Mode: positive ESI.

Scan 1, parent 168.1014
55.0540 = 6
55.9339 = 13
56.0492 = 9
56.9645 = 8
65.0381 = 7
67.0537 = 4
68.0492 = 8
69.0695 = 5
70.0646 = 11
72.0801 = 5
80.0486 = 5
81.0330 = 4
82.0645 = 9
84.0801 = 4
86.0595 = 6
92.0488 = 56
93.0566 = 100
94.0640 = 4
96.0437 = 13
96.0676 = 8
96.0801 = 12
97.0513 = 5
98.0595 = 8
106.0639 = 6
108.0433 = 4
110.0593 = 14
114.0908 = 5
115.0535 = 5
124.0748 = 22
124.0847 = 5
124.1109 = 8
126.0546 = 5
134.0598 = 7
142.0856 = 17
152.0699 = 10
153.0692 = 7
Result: C9H14NO2+; most likely C9H13NO2 as [M+H]+. No structure assigned. Confidence 0.75. Eluted at 1.7 min.
Peaks:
  152.0699 C8H10NO2+ (loss of CH4)
  142.0856 C7H12NO2+ (loss of C2H2)
  134.0598 C8H8NO+ (loss of CH6O)
  126.0546 C6H8NO2+ (loss of C3H6)
  124.1109 C8H14N+ (loss of CO2)
  124.0748 C7H10NO+ (loss of C2H4O)
  115.0535 C9H7+ (loss of 2 H2O + NH3)
  114.0908 C6H12NO+ (loss of C3H2O)
  110.0593 C6H8NO+ (loss of C3H6O)
  106.0639 C7H8N+ (loss of C2H6O2)
  98.0595 C5H8NO+ (loss of C4H6O)
  96.0801 C6H10N+ (loss of C3H4O2)
  96.0437 C5H6NO+ (loss of C4H8O)
  94.0640 C6H8N+ (loss of C3H6O2)
  93.0566 C6H7N+•
  92.0488 C6H6N+ (loss of C3H8O2)
  86.0595 C4H8NO+ (loss of C5H6O)
  84.0801 C5H10N+ (loss of C4H4O2)
  82.0645 C5H8N+ (loss of C4H6O2)
  81.0330 C5H5O+ (loss of C4H9NO)
  80.0486 C5H6N+ (loss of C4H8O2)
  72.0801 C4H10N+ (loss of C5H4O2)
  70.0646 C4H8N+ (loss of C5H6O2)
  69.0695 C5H9+ (loss of C4H5NO2)
  68.0492 C4H6N+ (loss of C5H8O2)
  65.0381 C5H5+ (loss of C4H9NO2)
  56.0492 C3H6N+ (loss of C6H8O2)
  55.0540 C4H7+ (loss of C5H7NO2)

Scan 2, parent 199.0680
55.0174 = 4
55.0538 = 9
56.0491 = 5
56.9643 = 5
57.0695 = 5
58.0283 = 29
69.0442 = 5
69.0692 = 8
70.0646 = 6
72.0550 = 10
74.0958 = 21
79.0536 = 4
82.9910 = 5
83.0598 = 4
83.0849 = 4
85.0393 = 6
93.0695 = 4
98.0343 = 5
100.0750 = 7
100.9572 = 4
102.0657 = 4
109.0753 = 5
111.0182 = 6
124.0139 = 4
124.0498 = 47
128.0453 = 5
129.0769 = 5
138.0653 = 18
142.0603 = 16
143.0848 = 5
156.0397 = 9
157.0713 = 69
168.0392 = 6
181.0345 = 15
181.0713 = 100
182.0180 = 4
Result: Fragments with one fitting formula: 168.0392 C6H6N3O3+, 142.0603 C5H8N3O2+, 124.0498 C5H6N3O+, 100.0750 C5H10NO+, 85.0393 C3H5N2O+, 74.0958 C4H12N+, 70.0646 C4H8N+, 58.0283 C2H4NO+. No confident formula. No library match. Eluted at 1.9 min.

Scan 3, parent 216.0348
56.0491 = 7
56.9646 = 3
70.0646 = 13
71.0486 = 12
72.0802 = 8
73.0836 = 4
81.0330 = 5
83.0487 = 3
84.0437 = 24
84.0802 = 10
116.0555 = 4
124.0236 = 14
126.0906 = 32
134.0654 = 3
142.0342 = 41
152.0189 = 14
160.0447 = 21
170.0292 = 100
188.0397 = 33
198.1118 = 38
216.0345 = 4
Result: Losses from the precursor: CO to 188.0397, CH2O2 to 170.0292, CH2O2 + H2O to 152.0189, C2H2O3 to 142.0342. No confident formula. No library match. Eluted at 2.0 min.

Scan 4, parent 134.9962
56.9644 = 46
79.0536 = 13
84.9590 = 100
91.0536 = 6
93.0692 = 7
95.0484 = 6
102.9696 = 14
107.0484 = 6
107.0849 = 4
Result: Likely calcium adduct ion: CaC2H7O4+. Confidence 0.78. Eluted at 2.0 min.

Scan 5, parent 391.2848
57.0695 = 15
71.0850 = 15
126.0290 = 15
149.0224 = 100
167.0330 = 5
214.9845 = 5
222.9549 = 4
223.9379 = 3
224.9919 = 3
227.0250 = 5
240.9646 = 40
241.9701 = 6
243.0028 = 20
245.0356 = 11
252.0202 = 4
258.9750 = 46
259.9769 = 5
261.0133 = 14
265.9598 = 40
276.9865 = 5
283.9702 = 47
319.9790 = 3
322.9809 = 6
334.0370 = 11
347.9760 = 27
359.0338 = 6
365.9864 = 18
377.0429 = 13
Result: Fragments with one fitting formula: 71.0850 C5H11+, 57.0695 C4H9+. No confident formula. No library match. Eluted at 2.3 min.

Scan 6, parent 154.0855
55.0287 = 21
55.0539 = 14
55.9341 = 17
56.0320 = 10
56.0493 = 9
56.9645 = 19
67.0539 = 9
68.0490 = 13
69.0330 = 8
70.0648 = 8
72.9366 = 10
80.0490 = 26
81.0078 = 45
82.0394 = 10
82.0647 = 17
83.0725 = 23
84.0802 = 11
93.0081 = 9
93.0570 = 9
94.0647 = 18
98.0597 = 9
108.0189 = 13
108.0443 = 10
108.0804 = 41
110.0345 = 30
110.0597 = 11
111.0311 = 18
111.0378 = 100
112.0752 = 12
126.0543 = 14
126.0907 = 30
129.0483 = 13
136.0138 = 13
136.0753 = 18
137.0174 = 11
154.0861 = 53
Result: Ion formula probably C8H12NO2+. Confidence 0.70. Eluted at 2.8 min.
Peaks:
  154.0861 C8H12NO2+ (precursor)
  136.0753 C8H10NO+ (loss of H2O)
  126.0907 C7H12NO+ (loss of CO)
  126.0543 C6H8NO2+ (loss of C2H4)
  112.0752 C6H10NO+ (loss of C2H2O)
  111.0311 C5H5NO2+•
  110.0597 C6H8NO+ (loss of C2H4O)
  110.0345 C6H6O2+•
  108.0804 C7H10N+ (loss of CH2O2)
  108.0443 C6H6NO+ (loss of C2H6O)
  108.0189 C6H4O2+•
  98.0597 C5H8NO+ (loss of C3H4O)
  94.0647 C6H8N+ (loss of C2H4O2)
  84.0802 C5H10N+ (loss of C3H2O2)
  82.0647 C5H8N+ (loss of C3H4O2)
  80.0490 C5H6N+ (loss of C3H6O2)
  70.0648 C4H8N+ (loss of C4H4O2)
  69.0330 C4H5O+ (loss of C4H7NO)
  68.0490 C4H6N+ (loss of C4H6O2)
  67.0539 C5H7+ (loss of C3H5NO2)
  56.0493 C3H6N+ (loss of C5H6O2)
  55.0539 C4H7+ (loss of C4H5NO2)

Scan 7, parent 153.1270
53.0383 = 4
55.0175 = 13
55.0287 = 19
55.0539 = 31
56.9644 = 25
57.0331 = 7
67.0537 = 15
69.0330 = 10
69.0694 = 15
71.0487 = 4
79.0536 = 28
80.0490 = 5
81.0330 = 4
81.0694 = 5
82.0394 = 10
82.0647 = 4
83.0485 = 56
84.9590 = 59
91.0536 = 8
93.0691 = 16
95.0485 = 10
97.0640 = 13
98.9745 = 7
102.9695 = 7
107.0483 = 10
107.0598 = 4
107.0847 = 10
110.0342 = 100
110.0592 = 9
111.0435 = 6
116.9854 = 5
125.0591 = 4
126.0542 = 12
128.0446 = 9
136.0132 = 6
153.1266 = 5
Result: Ion formula probably C10H17O+. Eluted at 2.9 min.

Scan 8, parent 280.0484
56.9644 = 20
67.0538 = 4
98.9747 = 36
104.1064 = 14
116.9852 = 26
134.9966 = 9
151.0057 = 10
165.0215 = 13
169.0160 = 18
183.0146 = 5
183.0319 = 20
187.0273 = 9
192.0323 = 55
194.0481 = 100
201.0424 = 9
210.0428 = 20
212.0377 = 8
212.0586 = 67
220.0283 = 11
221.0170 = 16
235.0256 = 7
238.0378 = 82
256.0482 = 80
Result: Likely calcium adduct ion: CaC11H14NO5+. Confidence 0.72. Eluted at 2.9 min.

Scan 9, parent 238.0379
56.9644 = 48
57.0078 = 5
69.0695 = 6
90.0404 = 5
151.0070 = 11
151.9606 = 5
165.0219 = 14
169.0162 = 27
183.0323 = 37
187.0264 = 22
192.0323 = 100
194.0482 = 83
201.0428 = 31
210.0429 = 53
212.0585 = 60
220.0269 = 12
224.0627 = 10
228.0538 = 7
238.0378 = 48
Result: Likely calcium adduct ion: CaC9H12NO4+. Confidence 0.78. Eluted at 2.9 min.

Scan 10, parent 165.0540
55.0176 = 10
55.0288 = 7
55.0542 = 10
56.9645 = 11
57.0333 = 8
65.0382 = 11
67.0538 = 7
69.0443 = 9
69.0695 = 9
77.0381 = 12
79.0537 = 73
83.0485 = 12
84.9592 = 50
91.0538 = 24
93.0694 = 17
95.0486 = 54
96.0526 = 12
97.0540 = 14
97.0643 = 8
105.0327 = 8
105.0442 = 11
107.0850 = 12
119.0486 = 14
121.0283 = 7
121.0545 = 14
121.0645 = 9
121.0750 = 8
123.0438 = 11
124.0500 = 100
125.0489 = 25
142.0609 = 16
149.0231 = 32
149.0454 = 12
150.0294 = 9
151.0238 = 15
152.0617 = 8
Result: Composition C9H9O3+; not identified further. Some main peaks are unassigned, so the spectrum may be mixed. Eluted at 3.0 min.

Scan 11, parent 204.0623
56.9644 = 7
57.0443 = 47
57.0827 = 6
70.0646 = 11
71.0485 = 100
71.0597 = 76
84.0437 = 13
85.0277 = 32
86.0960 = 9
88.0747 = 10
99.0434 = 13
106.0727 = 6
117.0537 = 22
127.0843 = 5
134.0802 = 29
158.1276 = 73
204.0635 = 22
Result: Composition C9H11NNaO3+; not identified further. This ion alone may not settle the call. Eluted at 3.1 min.

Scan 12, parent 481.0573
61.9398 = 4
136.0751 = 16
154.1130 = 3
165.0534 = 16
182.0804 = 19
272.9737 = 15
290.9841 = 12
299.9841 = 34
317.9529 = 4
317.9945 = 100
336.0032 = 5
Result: Fragments with one fitting formula: 136.0751 C8H10NO+. Often a marker: 136.0751 (tyrosine immonium); isomers are possible. Ranked ion formulas (unconfirmed): C16H21N2O11S2+ (score 0.23, explains 91%). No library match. Eluted at 3.1 min.

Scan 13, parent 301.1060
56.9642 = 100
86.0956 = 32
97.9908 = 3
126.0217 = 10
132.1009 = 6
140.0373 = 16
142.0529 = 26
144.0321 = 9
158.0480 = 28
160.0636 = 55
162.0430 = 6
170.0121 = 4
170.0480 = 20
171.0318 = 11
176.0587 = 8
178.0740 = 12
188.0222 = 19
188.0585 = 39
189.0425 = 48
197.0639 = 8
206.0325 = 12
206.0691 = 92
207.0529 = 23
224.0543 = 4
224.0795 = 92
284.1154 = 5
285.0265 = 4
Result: Fragments with one fitting formula: 132.1009 C6H14NO2+, 86.0956 C5H12N+. Often a marker: 86.0956 (leucine or isoleucine immonium); isomers are possible. No confident formula. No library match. Eluted at 3.3 min.

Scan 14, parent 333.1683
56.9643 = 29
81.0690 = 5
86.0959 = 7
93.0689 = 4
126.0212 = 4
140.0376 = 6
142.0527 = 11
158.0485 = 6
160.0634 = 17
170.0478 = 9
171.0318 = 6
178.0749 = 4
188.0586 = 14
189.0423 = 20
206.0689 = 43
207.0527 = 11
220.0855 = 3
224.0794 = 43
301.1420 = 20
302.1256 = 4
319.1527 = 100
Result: Losses from the precursor: CH4O to 301.1420. Fragments with one fitting formula: 86.0959 C5H12N+. No confident formula. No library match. Eluted at 3.4 min.

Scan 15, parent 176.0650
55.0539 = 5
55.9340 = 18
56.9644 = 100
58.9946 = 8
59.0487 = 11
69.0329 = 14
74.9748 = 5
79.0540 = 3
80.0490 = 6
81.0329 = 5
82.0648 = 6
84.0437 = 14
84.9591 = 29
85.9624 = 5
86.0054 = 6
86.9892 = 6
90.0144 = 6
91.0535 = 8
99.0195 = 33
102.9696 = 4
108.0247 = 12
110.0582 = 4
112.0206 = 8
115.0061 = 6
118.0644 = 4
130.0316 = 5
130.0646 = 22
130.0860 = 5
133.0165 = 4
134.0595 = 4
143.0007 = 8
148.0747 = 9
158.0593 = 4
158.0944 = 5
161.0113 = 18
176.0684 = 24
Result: No confident formula. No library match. Eluted at 3.4 min.

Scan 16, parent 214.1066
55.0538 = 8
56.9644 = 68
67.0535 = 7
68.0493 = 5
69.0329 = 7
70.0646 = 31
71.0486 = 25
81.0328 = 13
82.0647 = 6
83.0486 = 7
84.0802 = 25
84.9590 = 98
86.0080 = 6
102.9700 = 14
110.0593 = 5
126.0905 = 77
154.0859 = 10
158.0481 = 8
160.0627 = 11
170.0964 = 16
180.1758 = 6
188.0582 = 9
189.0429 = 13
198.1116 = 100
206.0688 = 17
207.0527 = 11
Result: Composition C10H16NO4+; not identified further. Eluted at 3.6 min.

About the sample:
Organism: Homo sapiens
Mass spectrometer: Orbitrap Fusion Lumos
Preparation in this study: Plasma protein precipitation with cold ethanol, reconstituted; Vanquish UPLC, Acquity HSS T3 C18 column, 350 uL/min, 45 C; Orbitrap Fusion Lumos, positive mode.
Extract: cold ethanol protein precipitation
Group: suite 2 material C
Material: plasma (NIST RM 8231 suite)
Method: C18 HSS T3, positive mode
Project: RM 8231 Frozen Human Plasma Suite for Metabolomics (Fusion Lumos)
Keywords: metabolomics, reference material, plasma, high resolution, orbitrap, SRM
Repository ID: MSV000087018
